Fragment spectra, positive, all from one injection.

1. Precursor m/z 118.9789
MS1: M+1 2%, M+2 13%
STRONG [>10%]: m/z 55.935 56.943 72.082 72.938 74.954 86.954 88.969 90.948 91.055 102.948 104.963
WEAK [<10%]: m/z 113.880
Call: Reads as inorganic or metal-containing ion. Confidence 0.80. Elutes at 1134 s. Collision energy 30.

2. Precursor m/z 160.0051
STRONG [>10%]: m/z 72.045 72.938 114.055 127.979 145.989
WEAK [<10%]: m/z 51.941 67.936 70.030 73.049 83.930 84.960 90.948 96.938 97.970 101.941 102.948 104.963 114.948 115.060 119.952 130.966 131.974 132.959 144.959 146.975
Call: Reads as inorganic or metal-containing ion. Confidence 0.80. Elutes at 1134 s. Collision energy 30.

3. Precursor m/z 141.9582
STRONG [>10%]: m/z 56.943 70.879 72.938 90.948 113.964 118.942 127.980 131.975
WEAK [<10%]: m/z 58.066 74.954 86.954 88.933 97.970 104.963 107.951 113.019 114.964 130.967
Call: Reads as inorganic or metal-containing ion. Confidence 0.80. Elutes at 1133 s. Collision energy 30.

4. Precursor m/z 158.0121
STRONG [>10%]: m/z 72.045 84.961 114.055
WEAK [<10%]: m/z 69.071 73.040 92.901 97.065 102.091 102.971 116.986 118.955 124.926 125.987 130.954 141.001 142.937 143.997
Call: Unknown. Elutes at 1135 s. Collision energy 30.

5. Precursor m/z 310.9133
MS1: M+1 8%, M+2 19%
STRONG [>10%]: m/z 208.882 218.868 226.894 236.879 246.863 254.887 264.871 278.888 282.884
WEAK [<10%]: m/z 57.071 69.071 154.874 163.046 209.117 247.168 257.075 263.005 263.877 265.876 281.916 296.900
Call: Reads as inorganic or metal-containing ion. Confidence 0.80. Elutes at 1134 s. Collision energy 30.

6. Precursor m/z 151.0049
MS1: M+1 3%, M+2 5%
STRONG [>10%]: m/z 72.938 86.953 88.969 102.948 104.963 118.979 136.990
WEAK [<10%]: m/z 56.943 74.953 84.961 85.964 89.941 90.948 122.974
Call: Reads as inorganic or metal-containing ion. Confidence 0.80. Elutes at 1134 s. Collision energy 30.

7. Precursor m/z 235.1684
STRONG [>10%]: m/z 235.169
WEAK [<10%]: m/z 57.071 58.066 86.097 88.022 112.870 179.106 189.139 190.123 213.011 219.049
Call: Precursor loses C4H8 to 179.106. Fragments with one fitting formula: 86.097 C5H12N+, 58.066 C3H8N+, 57.071 C4H9+. Possible markers: 86.097 (leucine or isoleucine immonium). Elutes at 1133 s. Collision energy 30.

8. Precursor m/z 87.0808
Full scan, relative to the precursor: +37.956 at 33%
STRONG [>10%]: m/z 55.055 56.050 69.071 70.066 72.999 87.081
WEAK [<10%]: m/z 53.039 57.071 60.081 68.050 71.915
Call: Precursor loses H2O to 69.071, CH4O to 55.055. Fragments with one fitting formula: 69.071 C5H9+, 56.050 C3H6N+. Elutes at 1135 s. Collision energy 30.

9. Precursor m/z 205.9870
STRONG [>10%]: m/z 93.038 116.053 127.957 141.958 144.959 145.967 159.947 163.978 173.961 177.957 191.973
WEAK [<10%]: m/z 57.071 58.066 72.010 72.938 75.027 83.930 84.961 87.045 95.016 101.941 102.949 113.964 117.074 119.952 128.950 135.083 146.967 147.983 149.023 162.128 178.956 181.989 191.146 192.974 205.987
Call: Reads as inorganic or metal-containing ion. Confidence 0.80. Elutes at 1132 s. Collision energy 30.

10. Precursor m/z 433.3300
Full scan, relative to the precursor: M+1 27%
STRONG [>10%]: m/z 57.071 [C4H9+] 71.086 [C5H11+] 85.102 [C6H13+] 149.023 [C8H5O3+]
WEAK [<10%]: m/z 66.004 72.090 147.940 150.027 167.035 [C8H7O4+] 208.954 215.934 332.782
Call: Ion C27H45O4+, likely [M+H]+ of C27H44O4; structure open. Confidence 0.92. Elutes at 1134 s. Collision energy 30.
Chance of each structure for C27H44O4 [M+H]+: CC(C)CCCCCCCOC(=O)c1ccccc1C(=O)OCCCCCCC(C)C, p=14%; 2-O-decyl 1-O-nonyl benzene-1,2-dicarboxylate, CCCCCCCCCCOC(=O)c1ccccc1C(=O)OCCCCCCCCC, p=9%; other, p=77%

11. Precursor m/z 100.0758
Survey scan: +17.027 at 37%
STRONG [>10%]: m/z 83.086 100.076 [C5H10NO+ (precursor)]
WEAK [<10%]: m/z 55.055 [C4H7+ (CH3NO lost)] 56.050 [C3H6N+ (C2H4O lost)] 58.030 [C2H4NO+ (C3H6 lost)] 59.050 [C3H7O+ (C2H3N lost)] 60.957 69.034 [C4H5O+ (CH5N lost)] 71.050 [C4H7O+ (CH3N lost)] 72.045 [C3H6NO+ (C2H4 lost)] 82.066 [C5H8N+ (H2O lost)] 98.061
Call: Ion formula probably C5H10NO+. Confidence 0.85. Elutes at 1132 s. Collision energy 30.

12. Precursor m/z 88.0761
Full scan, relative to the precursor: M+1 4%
STRONG [>10%]: m/z 70.066 [C4H8N+ (H2O lost)] 88.076 [C4H10NO+ (precursor)]
WEAK [<10%]: m/z 55.055 56.050 [C3H6N+ (CH4O lost)] 60.081 68.050 69.071 71.069 72.045 72.999
Call: The ion is C4H10NO+. Confidence 0.92. Elutes at 1135 s. Collision energy 30.
Chance of each structure: Diethanolamine, OCCNCCO as [M+H-H2O]+, p=28%; 1,2-dimethylaziridin-2-ol, CN1CC1(C)O as [M+H]+, p=5%; 2-(1-Aziridinyl)ethanol, OCCN1CC1 as [M+H]+, p=4%; other, p=63%

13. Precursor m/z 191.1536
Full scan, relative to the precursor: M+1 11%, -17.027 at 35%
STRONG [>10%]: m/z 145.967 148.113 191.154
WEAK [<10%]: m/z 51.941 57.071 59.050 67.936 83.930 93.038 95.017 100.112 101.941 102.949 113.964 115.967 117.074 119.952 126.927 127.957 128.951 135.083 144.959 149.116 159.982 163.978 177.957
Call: Fragments with one fitting formula: 148.113 C10H14N+. Elutes at 1135 s. Collision energy 30.

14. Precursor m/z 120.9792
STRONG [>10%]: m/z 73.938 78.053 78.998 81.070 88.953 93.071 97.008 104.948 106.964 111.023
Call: Reads as inorganic or metal-containing ion. Confidence 0.80. Elutes at 1133 s. Collision energy 30.

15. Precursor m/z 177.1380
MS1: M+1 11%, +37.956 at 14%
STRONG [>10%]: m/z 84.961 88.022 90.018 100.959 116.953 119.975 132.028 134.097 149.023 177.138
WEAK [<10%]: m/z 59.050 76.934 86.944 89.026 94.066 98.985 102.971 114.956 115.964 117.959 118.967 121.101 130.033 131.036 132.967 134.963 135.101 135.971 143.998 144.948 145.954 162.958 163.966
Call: Ion formula probably C11H17N2+. The call may need more than this one scan. Some main peaks are unassigned, so the spectrum may be mixed. Elutes at 1132 s. Collision energy 30.

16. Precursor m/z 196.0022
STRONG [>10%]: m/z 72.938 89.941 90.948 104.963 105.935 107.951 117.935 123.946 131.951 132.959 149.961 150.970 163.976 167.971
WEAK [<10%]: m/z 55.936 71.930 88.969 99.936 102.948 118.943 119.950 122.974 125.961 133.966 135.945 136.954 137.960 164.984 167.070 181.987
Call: Reads as inorganic or metal-containing ion. Confidence 0.80. Elutes at 1134 s. Collision energy 30.

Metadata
Species: Homo sapiens
Mass spectrometer: Agilent 6545 QTOF
Preparation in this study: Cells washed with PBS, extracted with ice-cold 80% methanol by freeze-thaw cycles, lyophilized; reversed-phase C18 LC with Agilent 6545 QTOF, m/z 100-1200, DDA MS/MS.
Sample: genotype: KDM2B knockdown (shKDM2B); extract: 80% methanol; material: breast cancer cells; strain: MDA-MB-231; chromatography: Reversed phase; Agilent InfityLab Poroshell 120 SB-C18 (100 x 2.1mm, 2.7um)
Study: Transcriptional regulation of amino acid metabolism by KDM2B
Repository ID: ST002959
